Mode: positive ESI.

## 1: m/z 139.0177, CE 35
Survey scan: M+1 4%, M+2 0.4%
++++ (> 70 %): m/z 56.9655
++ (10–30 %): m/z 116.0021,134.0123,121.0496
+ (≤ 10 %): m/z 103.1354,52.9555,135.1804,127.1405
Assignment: Likely calcium adduct ion: CaC4H7N2O+. Confidence 0.59. Observed at 19.9 min.

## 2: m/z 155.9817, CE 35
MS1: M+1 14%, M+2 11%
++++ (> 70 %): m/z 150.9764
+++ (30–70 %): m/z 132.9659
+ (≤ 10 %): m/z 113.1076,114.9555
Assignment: Reads as inorganic or metal-containing ion. Confidence 0.80. Observed at 19.7 min.

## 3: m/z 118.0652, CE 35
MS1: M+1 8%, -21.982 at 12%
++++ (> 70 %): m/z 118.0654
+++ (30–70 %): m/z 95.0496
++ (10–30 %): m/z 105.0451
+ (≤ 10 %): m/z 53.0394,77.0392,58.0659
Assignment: Fragments: 77.0392 C6H5+, 53.0394 C4H5+. Best ion formula, uncertain: C8H8N+. Observed at 19.9 min.

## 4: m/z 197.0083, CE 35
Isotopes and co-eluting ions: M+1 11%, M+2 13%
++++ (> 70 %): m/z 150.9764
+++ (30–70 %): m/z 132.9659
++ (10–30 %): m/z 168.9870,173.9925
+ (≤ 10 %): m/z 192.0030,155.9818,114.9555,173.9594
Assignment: Reads as inorganic or metal-containing ion. Confidence 0.80. Observed at 19.9 min.

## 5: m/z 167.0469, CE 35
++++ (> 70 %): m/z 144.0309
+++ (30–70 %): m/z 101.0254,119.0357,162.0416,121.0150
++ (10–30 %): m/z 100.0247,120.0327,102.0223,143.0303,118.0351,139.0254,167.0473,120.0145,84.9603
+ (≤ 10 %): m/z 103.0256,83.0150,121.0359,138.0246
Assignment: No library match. Formula: undetermined. The spectrum may be mixed. Observed at 19.8 min.

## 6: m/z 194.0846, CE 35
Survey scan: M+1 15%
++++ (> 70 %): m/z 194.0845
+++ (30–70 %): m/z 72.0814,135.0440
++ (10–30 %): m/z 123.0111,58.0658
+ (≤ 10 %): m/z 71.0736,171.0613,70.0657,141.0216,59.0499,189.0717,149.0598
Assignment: Best ion formula, uncertain: C7H16NO3S+. Confidence 0.77. Observed at 19.8 min.

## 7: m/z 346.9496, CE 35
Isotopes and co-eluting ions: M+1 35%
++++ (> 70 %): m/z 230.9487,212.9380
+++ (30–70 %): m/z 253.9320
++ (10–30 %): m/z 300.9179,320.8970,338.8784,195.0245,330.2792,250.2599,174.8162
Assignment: Reads as inorganic or metal-containing ion. Confidence 0.80. Observed at 19.7 min.

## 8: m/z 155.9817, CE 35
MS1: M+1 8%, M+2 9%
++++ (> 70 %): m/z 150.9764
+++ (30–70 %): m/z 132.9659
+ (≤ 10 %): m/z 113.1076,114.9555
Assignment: Reads as inorganic or metal-containing ion. Confidence 0.80. Observed at 19.9 min.

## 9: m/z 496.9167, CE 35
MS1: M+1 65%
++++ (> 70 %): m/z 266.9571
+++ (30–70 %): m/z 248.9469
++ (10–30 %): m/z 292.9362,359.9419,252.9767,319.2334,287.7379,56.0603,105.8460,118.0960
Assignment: Reads as inorganic or metal-containing ion. Confidence 0.80. Observed at 19.7 min.

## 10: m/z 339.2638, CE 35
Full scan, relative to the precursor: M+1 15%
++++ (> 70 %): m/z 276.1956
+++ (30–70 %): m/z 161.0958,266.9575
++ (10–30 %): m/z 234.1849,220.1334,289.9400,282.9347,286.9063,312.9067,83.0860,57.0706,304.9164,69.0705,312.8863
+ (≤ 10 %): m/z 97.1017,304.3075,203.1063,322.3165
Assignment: Best ion formula, uncertain: C19H35N2O3+. This scan alone may not settle the call. Confidence 0.77. Observed at 19.9 min.

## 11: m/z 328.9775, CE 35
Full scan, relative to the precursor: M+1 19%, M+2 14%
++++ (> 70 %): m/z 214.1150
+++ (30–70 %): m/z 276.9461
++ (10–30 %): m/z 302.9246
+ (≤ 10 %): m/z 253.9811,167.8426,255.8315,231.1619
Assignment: Reads as inorganic or metal-containing ion. This scan alone may not settle the call. Confidence 0.78. Observed at 20.0 min.

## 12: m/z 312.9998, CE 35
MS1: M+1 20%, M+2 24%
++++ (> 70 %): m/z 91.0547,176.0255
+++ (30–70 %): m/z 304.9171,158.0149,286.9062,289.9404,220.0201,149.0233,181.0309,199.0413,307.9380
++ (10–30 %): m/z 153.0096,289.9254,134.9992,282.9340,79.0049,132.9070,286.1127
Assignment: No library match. Formula: undetermined. Fragments with one fitting formula: 149.0233 C8H5O3+, 91.0547 C7H7+. Commonly read as 149.0233 (phthalate), 91.0547 (benzyl or tropylium), though other structures fit. Observed at 19.8 min.

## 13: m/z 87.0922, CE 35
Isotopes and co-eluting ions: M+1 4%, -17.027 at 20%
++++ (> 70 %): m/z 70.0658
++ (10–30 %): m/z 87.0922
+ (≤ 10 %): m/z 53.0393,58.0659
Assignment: Ion C4H11N2+, likely [M+H]+ of C4H10N2; structure open. Confidence 0.87. Observed at 19.8 min.

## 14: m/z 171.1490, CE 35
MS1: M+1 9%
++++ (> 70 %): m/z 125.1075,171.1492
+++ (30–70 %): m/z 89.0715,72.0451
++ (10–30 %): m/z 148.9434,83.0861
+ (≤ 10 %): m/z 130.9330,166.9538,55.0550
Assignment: Ion C9H19N2O+, likely [M+H]+ of C9H18N2O; structure open. This scan alone may not settle the call. Confidence 0.90. Observed at 19.8 min.
Structure candidates for C9H18N2O [M+H]+, most likely first: 3-Cyclohexyl-1,1-dimethylurea, CN(C)C(=O)NC1CCCCC1: 0.14; something else: 0.86

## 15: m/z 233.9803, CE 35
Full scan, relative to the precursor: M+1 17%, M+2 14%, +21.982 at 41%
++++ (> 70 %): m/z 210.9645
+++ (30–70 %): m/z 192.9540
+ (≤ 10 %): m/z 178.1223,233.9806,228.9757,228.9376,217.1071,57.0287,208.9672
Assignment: Reads as inorganic or metal-containing ion. Confidence 0.80. Observed at 19.8 min.

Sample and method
Mass spectrometer: Q Exactive
This injection: latitude and longitude as deposited: 48.15 N, 123.01 W; treatment: unamended control (no labelled homarine); time: 0 hours; method: HILIC positive mode DDA; material: marine particulate matter on filter; setting: Puget Sound seawater, 8 m depth, summer
Dataset: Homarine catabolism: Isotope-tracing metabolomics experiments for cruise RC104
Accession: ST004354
